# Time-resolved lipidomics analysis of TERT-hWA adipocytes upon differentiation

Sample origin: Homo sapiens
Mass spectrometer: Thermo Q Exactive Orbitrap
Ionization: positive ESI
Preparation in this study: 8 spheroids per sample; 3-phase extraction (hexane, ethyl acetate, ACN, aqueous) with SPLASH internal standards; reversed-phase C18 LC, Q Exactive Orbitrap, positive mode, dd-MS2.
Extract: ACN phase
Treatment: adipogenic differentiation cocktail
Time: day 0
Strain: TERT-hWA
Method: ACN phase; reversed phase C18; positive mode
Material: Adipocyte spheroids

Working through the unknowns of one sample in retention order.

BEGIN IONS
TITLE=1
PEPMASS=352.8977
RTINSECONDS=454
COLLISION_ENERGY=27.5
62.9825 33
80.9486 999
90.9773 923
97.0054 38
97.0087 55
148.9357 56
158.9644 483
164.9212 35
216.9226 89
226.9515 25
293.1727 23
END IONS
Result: Likely inorganic or metal-containing ion.

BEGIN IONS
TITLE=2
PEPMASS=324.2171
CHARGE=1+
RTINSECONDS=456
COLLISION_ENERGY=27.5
57.0708 204 C4H9+
59.0499 146 C3H7O+
80.9486 94
82.9458 65
89.0606 87
97.0056 119
97.0085 171
101.0602 117 C5H9O2+
101.0966 63 C6H13O+
149.0237 999 C8H5O3+ (loss of C10H25NO)
191.0706 122
204.9897 65
209.0811 149 C11H13O4+ (loss of C7H17N)
250.9160 72
END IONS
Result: Ion C18H30NO4+, likely [M+NH4]+ of C18H26O4; structure open. Likely class: Benzene and substituted derivatives.
Chance of each structure for C18H26O4 [M+NH4]+: 2-O-heptyl 1-O-propyl benzene-1,2-dicarboxylate, CCCCCCCOC(=O)c1ccccc1C(=O)OCCC, p=0.16; CCCOC(=O)c1ccccc1C(=O)OC(C(C)C)C(C)C, p=0.06; 4-O-heptyl 1-O-propyl benzene-1,4-dicarboxylate, CCCCCCCOC(=O)c1ccc(C(=O)OCCC)cc1, p=0.05; 3-O-heptyl 1-O-propyl benzene-1,3-dicarboxylate, CCCCCCCOC(=O)c1cccc(C(=O)OCCC)c1, p=0.03; other, p=0.70

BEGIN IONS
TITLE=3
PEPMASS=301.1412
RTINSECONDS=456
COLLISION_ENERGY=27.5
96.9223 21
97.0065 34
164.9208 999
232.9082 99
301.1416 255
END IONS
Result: The ion is C16H22NaO4+. This ion alone may not settle the call. Some main peaks are unassigned, so the spectrum may be mixed.

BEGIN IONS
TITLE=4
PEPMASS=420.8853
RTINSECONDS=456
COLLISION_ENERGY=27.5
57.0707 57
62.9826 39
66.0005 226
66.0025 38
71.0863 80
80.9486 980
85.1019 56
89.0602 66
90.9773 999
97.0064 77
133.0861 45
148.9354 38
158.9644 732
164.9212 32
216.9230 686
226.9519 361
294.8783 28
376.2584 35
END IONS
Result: Likely inorganic or metal-containing ion.

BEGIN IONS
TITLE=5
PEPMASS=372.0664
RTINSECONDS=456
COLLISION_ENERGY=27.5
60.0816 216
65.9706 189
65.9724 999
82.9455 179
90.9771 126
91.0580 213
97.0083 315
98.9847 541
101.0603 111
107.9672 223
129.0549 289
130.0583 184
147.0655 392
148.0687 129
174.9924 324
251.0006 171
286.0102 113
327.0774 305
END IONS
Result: Low-mass fragments fit 147.0655 C6H11O4+, 129.0549 C6H9O3+, 101.0603 C5H9O2+. The spectrum may be mixed.

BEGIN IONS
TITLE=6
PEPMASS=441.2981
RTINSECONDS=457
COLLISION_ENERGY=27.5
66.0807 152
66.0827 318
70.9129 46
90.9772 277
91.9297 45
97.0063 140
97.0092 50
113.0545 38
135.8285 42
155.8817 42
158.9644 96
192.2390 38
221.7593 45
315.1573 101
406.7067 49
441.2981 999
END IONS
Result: The ion is C26H42NaO4+. A better scan would help confirm this.

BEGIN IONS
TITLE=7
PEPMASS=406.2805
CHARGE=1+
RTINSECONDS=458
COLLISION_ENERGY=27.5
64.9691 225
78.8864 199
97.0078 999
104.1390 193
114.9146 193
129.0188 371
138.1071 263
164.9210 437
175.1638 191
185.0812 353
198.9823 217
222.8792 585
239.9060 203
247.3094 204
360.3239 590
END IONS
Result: Best ion formula, uncertain: C20H40NO7+. The call may need more than this one scan. Some main peaks are unassigned, so the spectrum may be mixed.

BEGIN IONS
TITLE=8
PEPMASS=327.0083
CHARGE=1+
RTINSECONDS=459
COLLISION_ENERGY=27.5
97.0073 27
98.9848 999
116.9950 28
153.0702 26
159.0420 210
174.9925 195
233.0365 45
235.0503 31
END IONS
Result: Best ion formula, uncertain: C9H19Cl3O4P+.
